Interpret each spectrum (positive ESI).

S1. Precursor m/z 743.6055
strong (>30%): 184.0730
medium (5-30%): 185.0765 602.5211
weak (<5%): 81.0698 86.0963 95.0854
Probably SM 37:2;O2, C42H83N2O6P, as [M+H]+. Estimated probability 0.84. The spectrum may be mixed. Eluted at 17.8 min. CE 27.5.

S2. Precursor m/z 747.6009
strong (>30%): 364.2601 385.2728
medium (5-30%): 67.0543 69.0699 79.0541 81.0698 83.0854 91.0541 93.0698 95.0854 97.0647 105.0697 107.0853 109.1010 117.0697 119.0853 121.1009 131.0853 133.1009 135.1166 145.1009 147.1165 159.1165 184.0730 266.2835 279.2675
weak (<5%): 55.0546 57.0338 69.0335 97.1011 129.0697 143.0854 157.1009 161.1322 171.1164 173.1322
Low-mass fragments fit 159.1165 C12H15+, 147.1165 C11H15+, 145.1009 C11H13+, 135.1166 C10H15+, 133.1009 C10H13+, 131.0853 C10H11+, 121.1009 C9H13+, 119.0853 C9H11+, 117.0697 C9H9+, 109.1010 C8H13+, 107.0853 C8H11+, 105.0697 C8H9+, 97.0647 C6H9O+, 95.0854 C7H11+, 93.0698 C7H9+, 91.0541 C7H7+, 83.0854 C6H11+, 81.0698 C6H9+, 79.0541 C6H7+, 69.0699 C5H9+, 67.0543 C5H7+. The spectrum may be mixed. Eluted at 17.7 min. CE 27.5.

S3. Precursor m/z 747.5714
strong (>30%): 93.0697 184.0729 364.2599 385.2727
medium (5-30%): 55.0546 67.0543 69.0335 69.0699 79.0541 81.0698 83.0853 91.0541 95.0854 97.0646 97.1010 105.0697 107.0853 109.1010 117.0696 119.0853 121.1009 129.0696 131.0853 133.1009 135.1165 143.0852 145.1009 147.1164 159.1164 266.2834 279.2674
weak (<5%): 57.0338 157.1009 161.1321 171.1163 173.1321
Probably PC 33:1, C41H80NO8P, as [M+H]+. The selected precursor is its M+1 isotope peak. Estimated probability 0.90. Eluted at 17.7 min. CE 27.5.

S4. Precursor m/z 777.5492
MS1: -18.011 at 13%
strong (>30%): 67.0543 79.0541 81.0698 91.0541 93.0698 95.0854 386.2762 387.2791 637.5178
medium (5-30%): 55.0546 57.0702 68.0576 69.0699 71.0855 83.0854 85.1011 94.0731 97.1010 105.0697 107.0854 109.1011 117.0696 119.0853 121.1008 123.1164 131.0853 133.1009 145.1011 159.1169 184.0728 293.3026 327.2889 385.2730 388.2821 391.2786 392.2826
Low-mass fragments fit 159.1169 C12H15+, 145.1011 C11H13+, 133.1009 C10H13+, 131.0853 C10H11+, 123.1164 C9H15+, 121.1008 C9H13+, 119.0853 C9H11+, 117.0696 C9H9+, 109.1011 C8H13+, 107.0854 C8H11+, 105.0697 C8H9+, 97.1010 C7H13+, 95.0854 C7H11+, 93.0698 C7H9+, 91.0541 C7H7+, 85.1011 C6H13+, 83.0854 C6H11+, 81.0698 C6H9+, 79.0541 C6H7+, 71.0855 C5H11+, 69.0699 C5H9+, 67.0543 C5H7+, 57.0702 C4H9+, 55.0546 C4H7+. Eluted at 17.7 min. CE 27.5.

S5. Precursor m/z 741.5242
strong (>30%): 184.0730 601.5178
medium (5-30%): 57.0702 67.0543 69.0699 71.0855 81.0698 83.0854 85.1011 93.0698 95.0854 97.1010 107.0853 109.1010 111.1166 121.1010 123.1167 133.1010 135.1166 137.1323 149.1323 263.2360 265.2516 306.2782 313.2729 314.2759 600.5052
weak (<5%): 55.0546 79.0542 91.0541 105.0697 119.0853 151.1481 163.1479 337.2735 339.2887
Composition C41H75NO8P+; not identified further. The selected precursor is its M+1 isotope peak. Estimated probability 0.98. Eluted at 17.8 min. CE 27.5.

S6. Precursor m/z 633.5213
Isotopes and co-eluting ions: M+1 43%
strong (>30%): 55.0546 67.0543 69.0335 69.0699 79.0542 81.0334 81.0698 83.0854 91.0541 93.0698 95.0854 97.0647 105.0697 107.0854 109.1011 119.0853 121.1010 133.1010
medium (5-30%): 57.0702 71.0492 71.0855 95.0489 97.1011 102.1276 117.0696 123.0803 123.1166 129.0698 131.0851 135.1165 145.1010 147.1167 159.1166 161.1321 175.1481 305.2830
Tentative formulas, best first: C43H69O3+ (score 0.52, explains 100%). The first would be C43H68O3 as [M+H]+. If C43H69O3+: main product ions: 305.2830 C21H37O+, 175.1481 C13H19+, 161.1321 C12H17+, 159.1166 C12H15+, 147.1167 C11H15+, 145.1010 C11H13+, 135.1165 C10H15+, 133.1010 C10H13+, 131.0851 C10H11+, 129.0698 C10H9+, 123.1166 C9H15+, 123.0803 C8H11O+, 121.1010 C9H13+, 119.0853 C9H11+, 117.0696 C9H9+, 109.1011 C8H13+, 107.0854 C8H11+, 105.0697 C8H9+, 97.1011 C7H13+, 97.0647 C6H9O+, 95.0854 C7H11+, 95.0489 C6H7O+, 93.0698 C7H9+, 91.0541 C7H7+, 83.0854 C6H11+, 81.0698 C6H9+, 81.0334 C5H5O+, 79.0542 C6H7+, 71.0855 C5H11+, 71.0492 C4H7O+, 69.0699 C5H9+, 69.0335 C4H5O+, 67.0543 C5H7+, 57.0702 C4H9+, 55.0546 C4H7+. Eluted at 17.8 min. CE 27.5.

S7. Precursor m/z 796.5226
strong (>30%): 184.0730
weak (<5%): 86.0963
Probably PC 34:2, C42H80NO8P, as [M+K]+. Another ion of the same compound would help confirm this. Estimated probability 0.74. The spectrum may be mixed. Eluted at 17.8 min. CE 27.5.

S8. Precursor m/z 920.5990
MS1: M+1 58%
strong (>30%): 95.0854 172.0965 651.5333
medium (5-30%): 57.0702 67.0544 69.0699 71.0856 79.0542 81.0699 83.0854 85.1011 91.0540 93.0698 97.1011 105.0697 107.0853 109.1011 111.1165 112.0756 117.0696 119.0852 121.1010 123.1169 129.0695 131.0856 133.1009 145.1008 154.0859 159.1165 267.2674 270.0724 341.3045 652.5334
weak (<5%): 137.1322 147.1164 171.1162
Low-mass fragments fit 172.0965 C8H14NO3+, 159.1165 C12H15+, 154.0859 C8H12NO2+, 145.1008 C11H13+, 133.1009 C10H13+, 131.0856 C10H11+, 129.0695 C10H9+, 123.1169 C9H15+, 121.1010 C9H13+, 119.0852 C9H11+, 117.0696 C9H9+, 112.0756 C6H10NO+, 111.1165 C8H15+, 109.1011 C8H13+, 107.0853 C8H11+, 105.0697 C8H9+, 97.1011 C7H13+, 95.0854 C7H11+, 93.0698 C7H9+, 91.0540 C7H7+, 85.1011 C6H13+, 83.0854 C6H11+, 81.0699 C6H9+, 79.0542 C6H7+, 71.0856 C5H11+, 69.0699 C5H9+, 67.0544 C5H7+, 57.0702 C4H9+. Eluted at 17.8 min. CE 27.5.

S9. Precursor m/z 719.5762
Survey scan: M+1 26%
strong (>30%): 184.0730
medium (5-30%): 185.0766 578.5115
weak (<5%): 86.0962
[M+H]+ of PC O-32:1, C40H80NO7P. The selected precursor is its M+1 isotope peak. Estimated probability 0.91. Eluted at 17.8 min. CE 27.5.

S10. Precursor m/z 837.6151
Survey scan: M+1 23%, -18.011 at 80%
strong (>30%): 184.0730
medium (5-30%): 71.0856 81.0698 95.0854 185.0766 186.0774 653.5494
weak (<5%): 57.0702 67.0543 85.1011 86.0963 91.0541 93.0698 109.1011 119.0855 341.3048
Low-mass fragments fit 95.0854 C7H11+, 81.0698 C6H9+, 71.0856 C5H11+. Eluted at 17.8 min. CE 27.5.

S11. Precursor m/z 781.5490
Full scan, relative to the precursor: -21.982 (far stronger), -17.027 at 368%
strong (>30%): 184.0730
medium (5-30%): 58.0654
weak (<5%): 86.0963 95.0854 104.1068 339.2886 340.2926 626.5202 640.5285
Ion formula probably C43H78N2O8P+. Eluted at 17.8 min. CE 27.5.
Peak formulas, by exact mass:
  58.0654 C3H8N+
  104.1068 C5H14NO+
  640.5285 C41H70NO4+

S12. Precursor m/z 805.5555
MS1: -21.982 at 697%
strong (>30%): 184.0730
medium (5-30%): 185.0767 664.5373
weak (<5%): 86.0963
Composition C46H79NO8P+; not identified further. The selected precursor is its M+1 isotope peak. Estimated probability 0.98. Eluted at 17.8 min. CE 27.5.

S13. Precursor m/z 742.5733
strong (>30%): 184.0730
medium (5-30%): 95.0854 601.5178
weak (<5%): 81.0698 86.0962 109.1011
Ion C42H81NO7P+, likely [M+H]+ of C42H80NO7P; structure open. Estimated probability 0.86. The spectrum may be mixed. Eluted at 17.8 min. CE 27.5.
Peak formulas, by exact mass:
  81.0698 C6H9+
  95.0854 C7H11+
  601.5178 C39H69O4+

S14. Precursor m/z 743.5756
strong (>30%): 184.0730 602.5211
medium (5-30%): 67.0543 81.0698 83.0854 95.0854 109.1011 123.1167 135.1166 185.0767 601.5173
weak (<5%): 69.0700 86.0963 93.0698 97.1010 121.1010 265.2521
Probably PC O-34:3, C42H80NO7P, as [M+H]+. The selected precursor is its M+1 isotope peak. Estimated probability 0.82. The spectrum may be mixed. Eluted at 17.8 min. CE 27.5.

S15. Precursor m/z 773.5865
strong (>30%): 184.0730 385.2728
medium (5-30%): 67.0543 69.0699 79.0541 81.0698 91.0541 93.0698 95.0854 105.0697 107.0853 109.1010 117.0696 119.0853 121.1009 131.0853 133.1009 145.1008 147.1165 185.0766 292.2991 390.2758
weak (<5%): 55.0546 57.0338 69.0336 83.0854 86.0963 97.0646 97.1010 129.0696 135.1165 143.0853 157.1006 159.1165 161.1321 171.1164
Ion formula probably C43H83NO8P+. Eluted at 17.8 min. CE 27.5.

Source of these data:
Acquired on: Thermo Q Exactive Orbitrap
Run type: pooled QC
Method: positive mode
This injection: chromatography: Reversed phase; Imtakt Cadenza CD-C18 (150 x 2.1mm, 3um); treatment: Control Diet; genotype: WT
Title: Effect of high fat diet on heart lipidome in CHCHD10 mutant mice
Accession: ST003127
